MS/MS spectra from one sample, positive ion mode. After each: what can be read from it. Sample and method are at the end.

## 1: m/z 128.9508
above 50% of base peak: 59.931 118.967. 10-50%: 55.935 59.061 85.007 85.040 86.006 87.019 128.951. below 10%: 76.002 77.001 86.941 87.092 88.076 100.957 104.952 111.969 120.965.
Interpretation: Reads as inorganic or metal-containing ion. RT = 538 s

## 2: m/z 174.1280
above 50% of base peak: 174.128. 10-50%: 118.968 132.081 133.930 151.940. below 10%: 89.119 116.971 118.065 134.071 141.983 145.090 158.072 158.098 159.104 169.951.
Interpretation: Neutral losses: C3H6 to 132.081, C4H8 to 118.065. The ion is C12H16N+. A better scan would help confirm this. RT = 539 s

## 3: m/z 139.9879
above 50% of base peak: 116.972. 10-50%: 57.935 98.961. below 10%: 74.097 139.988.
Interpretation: Reads as inorganic or metal-containing ion. A better scan would help confirm this. RT = 544 s

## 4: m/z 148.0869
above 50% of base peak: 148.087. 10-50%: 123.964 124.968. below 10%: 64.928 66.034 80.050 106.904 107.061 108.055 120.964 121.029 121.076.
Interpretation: Neutral losses: HCN to 121.076. Fragment formulas: 121.076 C7H9N2+, 107.061 C6H7N2+, 66.034 C4H4N+. The ion is C8H10N3+. RT = 545 s

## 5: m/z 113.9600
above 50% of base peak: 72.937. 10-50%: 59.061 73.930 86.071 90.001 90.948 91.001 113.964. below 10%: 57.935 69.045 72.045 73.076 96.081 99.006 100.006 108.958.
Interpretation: Reads as inorganic or metal-containing ion. A better scan would help confirm this. RT = 546 s

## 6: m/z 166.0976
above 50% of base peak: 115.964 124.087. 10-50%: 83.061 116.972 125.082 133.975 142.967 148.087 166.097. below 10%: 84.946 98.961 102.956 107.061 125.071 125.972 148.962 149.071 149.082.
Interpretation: Neutral losses: H2O to 148.087, C2H2O to 124.087. Ion formula probably C8H12N3O+. A better scan would help confirm this. Some main peaks are unassigned, so the spectrum may be mixed. RT = 548 s

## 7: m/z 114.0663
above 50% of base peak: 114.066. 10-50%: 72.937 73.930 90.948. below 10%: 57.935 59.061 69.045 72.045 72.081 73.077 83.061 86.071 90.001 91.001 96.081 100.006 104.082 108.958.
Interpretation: Neutral losses: CO to 86.071. Assigned ions: 86.071 C3H8N3+, 59.061 C2H7N2+. The ion is C4H8N3O+. RT = 551 s

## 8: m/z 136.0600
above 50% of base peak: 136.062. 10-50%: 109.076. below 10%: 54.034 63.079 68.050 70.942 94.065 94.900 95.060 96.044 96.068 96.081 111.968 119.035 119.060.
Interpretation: No confident formula. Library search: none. RT = 551 s

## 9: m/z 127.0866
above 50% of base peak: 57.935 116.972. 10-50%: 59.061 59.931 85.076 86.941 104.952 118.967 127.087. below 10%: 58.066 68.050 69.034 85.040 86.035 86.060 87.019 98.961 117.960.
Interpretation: Neutral losses: C2H2O to 85.076. Peaks explained: 85.076 C4H9N2+, 69.034 C4H5O+, 59.061 C2H7N2+. C6H11N2O+; most likely C6H10N2O as [M+H]+. No structure assigned. Some main peaks are unassigned, so the spectrum may be mixed. RT = 553 s

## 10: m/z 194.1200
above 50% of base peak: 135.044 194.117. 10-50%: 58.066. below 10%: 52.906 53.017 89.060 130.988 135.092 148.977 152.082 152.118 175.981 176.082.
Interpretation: C11H16NO2+; most likely C11H15NO2 as [M+H]+. No structure assigned. RT = 554 s

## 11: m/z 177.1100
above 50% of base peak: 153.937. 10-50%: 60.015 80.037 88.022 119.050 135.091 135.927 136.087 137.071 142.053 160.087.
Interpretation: No confident formula. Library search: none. RT = 555 s

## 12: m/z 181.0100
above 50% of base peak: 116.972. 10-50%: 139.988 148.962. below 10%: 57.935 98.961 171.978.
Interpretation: Reads as inorganic or metal-containing ion. RT = 556 s

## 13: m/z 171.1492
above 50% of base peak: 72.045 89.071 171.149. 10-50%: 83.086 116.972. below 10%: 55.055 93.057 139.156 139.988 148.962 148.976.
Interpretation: Fragment formulas: 89.071 C3H9N2O+, 83.086 C6H11+, 72.045 C3H6NO+. Tentatively 3-Cyclohexyl-1,1-dimethylurea, CN(C)C(=O)NC1CCCCC1 (C9H18N2O, [M+H]+). RT = 556 s.
Possible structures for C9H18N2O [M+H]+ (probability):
- 3-Cyclohexyl-1,1-dimethylurea, CN(C)C(=O)NC1CCCCC1 0.58
- other 0.42

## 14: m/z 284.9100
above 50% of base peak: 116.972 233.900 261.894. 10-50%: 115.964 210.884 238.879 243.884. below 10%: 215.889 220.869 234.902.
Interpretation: Reads as inorganic or metal-containing ion. RT = 557 s

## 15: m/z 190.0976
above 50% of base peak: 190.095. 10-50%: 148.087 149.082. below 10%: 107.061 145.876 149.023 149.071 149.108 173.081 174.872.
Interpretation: Neutral losses: C2H2O to 148.087. Small ions: 149.082 C7H9N4+, 148.087 C8H10N3+, 107.061 C6H7N2+. No confident formula. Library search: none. RT = 557 s

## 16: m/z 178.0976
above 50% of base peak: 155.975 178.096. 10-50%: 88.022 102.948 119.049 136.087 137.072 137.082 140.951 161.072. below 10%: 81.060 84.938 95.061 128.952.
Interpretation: Neutral losses: NH3 to 161.072, C2H2O to 136.087. Small ions: 137.082 C6H9N4+, 137.072 C7H9N2O+, 136.087 C7H10N3+, 95.061 C5H7N2+. No confident formula. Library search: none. RT = 558 s

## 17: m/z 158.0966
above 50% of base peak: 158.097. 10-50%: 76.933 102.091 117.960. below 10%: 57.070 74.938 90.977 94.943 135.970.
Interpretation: Reads as inorganic or metal-containing ion. RT = 558 s

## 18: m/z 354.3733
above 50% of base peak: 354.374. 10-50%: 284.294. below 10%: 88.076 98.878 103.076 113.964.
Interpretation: Peaks explained: 284.294 C18H38NO+, 88.076 C4H10NO+. Likely amylamine-C18:0, CCCCCCCCCCCCCCCCCC(=O)NCCCCC or a close isomer (C23H47NO, [M+H]+). RT = 558 s.
Possible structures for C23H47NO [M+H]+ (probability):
- amylamine-C18:0, CCCCCCCCCCCCCCCCCC(=O)NCCCCC 0.04
- N-(3-methylbutyl)octadecanamide, CCCCCCCCCCCCCCCCCC(=O)NCCC(C)C 0.03
- CCCCCCCCCCCCCCCCCC(=O)NCC(C)CC (in silico) 0.03
- other 0.90

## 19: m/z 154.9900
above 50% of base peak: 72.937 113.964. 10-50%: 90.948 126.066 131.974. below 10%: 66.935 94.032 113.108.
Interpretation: Reads as inorganic or metal-containing ion. RT = 563 s

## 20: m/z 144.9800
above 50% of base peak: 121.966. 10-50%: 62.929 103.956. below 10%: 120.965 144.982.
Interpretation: Reads as inorganic or metal-containing ion. A better scan would help confirm this. RT = 564 s

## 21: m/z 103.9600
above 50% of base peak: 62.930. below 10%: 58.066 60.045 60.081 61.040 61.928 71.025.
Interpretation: Reads as inorganic or metal-containing ion. RT = 566 s

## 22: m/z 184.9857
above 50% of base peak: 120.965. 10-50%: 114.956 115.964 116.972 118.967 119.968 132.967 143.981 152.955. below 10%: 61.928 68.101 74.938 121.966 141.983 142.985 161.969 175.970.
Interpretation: Reads as inorganic or metal-containing ion. RT = 566 s

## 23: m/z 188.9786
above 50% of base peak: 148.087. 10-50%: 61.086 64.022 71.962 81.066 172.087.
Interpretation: Reads as inorganic or metal-containing ion. A better scan would help confirm this. RT = 567 s

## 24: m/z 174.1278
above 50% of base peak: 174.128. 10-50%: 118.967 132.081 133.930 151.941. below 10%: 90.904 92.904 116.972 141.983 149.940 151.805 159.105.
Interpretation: Neutral losses: C3H6 to 132.081. The ion is C12H16N+. A better scan would help confirm this. RT = 570 s

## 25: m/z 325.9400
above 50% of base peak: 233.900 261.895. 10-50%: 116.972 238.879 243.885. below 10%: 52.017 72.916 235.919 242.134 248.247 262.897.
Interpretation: Reads as inorganic or metal-containing ion. RT = 572 s

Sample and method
Organism or sample type: Mus musculus
Instrument: Q Exactive
Preparation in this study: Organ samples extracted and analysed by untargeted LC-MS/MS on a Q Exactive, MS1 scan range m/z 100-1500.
Sample: material: trachea; sex: female
Dataset: ABX 3D Mouse Plates 22-28
